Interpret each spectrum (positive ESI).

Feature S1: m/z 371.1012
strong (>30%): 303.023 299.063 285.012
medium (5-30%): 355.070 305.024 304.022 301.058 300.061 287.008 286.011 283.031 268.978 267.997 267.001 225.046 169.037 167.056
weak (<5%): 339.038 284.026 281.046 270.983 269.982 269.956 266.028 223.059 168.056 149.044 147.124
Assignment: Reads as siloxane background ion. It comes off at 7.6 min.

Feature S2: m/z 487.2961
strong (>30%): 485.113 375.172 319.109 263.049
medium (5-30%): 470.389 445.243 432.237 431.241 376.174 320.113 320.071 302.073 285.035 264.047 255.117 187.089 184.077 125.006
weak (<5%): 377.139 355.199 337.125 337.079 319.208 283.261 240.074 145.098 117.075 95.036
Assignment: Ion formula probably C29H44O4P+. This scan alone may not settle the call. It comes off at 7.0 min.

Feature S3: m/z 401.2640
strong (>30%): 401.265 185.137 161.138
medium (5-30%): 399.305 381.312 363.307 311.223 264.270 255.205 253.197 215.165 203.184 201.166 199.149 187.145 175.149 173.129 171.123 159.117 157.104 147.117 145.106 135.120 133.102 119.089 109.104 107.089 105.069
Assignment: Ion formula probably C25H37O4+. This scan alone may not settle the call. Some main peaks are unassigned, so the spectrum may be mixed. It comes off at 6.8 min.

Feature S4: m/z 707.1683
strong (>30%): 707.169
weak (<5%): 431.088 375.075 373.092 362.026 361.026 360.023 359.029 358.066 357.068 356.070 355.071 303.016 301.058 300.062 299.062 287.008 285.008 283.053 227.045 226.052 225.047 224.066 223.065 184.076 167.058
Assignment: Reads as siloxane background ion. This scan alone may not settle the call. It comes off at 8.5 min.

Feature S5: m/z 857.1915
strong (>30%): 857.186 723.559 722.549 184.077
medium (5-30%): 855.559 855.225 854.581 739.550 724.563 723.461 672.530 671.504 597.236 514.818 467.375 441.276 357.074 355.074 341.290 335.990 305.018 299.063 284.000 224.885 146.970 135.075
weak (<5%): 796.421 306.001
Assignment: Reads as siloxane background ion. This scan alone may not settle the call. It comes off at 8.7 min.

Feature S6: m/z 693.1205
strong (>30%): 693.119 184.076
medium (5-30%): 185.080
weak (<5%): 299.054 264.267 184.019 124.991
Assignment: Reads as inorganic or metal-containing ion. This scan alone may not settle the call. It comes off at 8.5 min.

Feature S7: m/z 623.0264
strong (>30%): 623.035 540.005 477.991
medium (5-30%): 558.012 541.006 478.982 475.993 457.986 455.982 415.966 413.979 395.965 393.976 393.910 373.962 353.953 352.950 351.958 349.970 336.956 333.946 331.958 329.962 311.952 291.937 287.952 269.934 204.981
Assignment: Reads as inorganic or metal-containing ion. This scan alone may not settle the call. It comes off at 8.3 min.

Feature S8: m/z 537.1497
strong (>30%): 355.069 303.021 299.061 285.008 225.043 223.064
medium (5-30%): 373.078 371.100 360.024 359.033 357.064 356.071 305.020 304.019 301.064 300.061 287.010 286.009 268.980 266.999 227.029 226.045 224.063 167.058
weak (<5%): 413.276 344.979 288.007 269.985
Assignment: Reads as siloxane background ion. It comes off at 7.6 min.

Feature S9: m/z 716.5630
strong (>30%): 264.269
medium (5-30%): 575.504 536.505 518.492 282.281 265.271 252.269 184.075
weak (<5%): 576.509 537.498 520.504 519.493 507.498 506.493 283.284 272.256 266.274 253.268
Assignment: Likely the lipid HexCer 34:1;O3 (C40H77NO9, [M+H]+). It comes off at 8.4 min.
Peaks:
- 184.075 C12H10NO+
- 252.269 C17H34N+
- 264.269 C18H34N+
- 282.281 C18H36NO+
- 506.493 C33H64NO2+
- 518.492 C34H64NO2+
- 536.505 C34H66NO3+
- 575.504 C37H67O4+

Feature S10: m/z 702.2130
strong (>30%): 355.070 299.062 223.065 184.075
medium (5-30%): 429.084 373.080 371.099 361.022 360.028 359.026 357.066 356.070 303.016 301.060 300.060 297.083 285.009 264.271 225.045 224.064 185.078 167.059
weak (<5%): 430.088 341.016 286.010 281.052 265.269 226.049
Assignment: Reads as siloxane background ion. It comes off at 8.5 min.

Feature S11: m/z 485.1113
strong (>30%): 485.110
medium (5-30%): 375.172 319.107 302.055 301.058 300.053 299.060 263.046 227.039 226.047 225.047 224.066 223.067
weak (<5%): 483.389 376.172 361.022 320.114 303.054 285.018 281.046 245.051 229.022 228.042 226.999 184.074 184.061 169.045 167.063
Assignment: Ion formula C23H21F3N2NaO3S+; adduct and structure open. This ion alone may not settle the call. It comes off at 7.0 min.
Peaks:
- 184.061 C6H12F2NOS+
- 226.999 C7H6F3O3S+
- 361.022 C15H9F3N2NaO2S+
- 485.110 precursor

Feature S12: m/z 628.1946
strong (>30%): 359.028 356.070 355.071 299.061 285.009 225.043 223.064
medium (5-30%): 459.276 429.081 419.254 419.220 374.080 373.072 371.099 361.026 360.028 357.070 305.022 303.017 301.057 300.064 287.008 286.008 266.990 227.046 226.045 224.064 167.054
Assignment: Reads as siloxane background ion. It comes off at 8.1 min.

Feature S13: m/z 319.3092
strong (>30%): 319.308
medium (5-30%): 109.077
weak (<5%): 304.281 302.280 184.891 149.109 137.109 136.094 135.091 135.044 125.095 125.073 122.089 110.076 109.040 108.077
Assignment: Ion formula probably C21H39N2+. This scan alone may not settle the call. It comes off at 8.7 min.

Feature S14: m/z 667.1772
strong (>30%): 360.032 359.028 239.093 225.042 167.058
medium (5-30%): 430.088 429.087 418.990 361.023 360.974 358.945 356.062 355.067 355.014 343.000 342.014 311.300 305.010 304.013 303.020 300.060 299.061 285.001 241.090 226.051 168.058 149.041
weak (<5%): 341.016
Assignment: Reads as siloxane background ion. It comes off at 8.5 min.

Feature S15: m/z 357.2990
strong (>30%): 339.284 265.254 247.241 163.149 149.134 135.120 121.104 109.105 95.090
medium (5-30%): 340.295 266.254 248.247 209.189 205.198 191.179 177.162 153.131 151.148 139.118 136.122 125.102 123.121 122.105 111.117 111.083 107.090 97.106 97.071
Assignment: Ion formula probably C21H41O4+. This scan alone may not settle the call. Some main peaks are unassigned, so the spectrum may be mixed. It comes off at 7.2 min.

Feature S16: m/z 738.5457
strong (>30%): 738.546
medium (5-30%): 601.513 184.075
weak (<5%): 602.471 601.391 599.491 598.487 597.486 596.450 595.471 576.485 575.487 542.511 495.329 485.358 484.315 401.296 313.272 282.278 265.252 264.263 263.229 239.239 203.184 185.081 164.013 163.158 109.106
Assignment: Likely the lipid PC O-34:5 (C42H76NO7P, [M+H]+). This scan alone may not settle the call. It comes off at 8.4 min.
Peaks:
- 184.075 C12H10NO+
- 265.252 C18H33O+
- 282.278 C18H36NO+
- 313.272 C19H37O3+
- 484.315 C26H47NO5P+
- 485.358 C24H54O7P+
- 542.511 C33H68NO4+
- 602.471 C37H65NO3P+
- 738.546 precursor

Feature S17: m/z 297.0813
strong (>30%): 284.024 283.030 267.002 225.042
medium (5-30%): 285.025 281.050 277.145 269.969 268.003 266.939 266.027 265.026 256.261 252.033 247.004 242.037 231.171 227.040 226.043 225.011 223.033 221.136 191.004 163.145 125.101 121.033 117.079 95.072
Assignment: Ion formula probably C14H12F3N2O2+. This scan alone may not settle the call. Some main peaks are unassigned, so the spectrum may be mixed. It comes off at 7.0 min.

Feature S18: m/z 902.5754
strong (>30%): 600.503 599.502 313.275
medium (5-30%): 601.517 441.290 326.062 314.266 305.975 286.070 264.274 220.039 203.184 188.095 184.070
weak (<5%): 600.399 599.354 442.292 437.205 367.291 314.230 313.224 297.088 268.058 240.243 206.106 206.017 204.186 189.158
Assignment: Tentatively CCCCCC=CCC=CCC=CCC=CCCCC(=O)OC(COC(=O)CCCCCCCCCCCCCCC)COP(=O)(O)OCCNCC1(O)OCC(O)C(O)C1O or a related isomer (C47H84NO13P, [M+H]+). Class: Glycerophospholipids. It comes off at 8.7 min.
Chance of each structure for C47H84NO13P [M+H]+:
- CCCCCC=CCC=CCC=CCC=CCCCC(=O)OC(COC(=O)CCCCCCCCCCCCCCC)COP(=O)(O)OCCNCC1(O)OCC(O)C(O)C1O: 0.55
- other: 0.45
Peaks:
- 297.088 C14H18O5P+
- 313.275 C19H37O3+
- 599.502 C39H67O4+
- 601.517 C39H69O4+

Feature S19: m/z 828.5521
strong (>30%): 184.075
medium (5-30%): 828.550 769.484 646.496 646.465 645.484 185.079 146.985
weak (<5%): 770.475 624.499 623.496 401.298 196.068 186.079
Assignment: Ion formula probably C46H80NNaO8P+. It comes off at 8.4 min.
Peaks:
- 146.985 C4H4O4P+
- 184.075 C12H10NO+
- 770.475 C42H70NNaO8P+
- 828.550 precursor

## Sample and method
Source given for the study: animalia
Mass spectrometer: maXis
Preparation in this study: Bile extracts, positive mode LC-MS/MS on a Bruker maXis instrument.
Method: positive mode LC-MS/MS, maXis
Material: bile
Data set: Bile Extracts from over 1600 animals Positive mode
